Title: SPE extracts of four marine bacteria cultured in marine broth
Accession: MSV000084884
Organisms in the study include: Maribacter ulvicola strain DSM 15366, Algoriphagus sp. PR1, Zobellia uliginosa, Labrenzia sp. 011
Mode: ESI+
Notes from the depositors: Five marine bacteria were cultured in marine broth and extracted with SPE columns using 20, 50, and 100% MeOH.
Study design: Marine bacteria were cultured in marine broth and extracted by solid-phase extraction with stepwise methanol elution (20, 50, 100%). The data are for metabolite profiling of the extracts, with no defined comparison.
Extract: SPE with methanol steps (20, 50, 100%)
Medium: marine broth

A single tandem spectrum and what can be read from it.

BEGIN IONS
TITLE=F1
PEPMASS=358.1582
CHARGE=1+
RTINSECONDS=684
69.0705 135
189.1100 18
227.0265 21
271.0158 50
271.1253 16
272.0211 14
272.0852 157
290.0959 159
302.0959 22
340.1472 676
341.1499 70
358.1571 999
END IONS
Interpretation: Formula candidates: C19H24N3O2S+ (score 0.69, explains 71%). Top candidate: [M+H]+ of C19H23N3O2S. Assuming C19H24N3O2S+: assigned ions: 340.1472 C19H22N3OS+, 290.0959 C14H16N3O2S+, 272.0852 C14H14N3OS+, 69.0705 C5H9+. Precursor loses H2O to 340.1472, C5H8 to 290.0959.
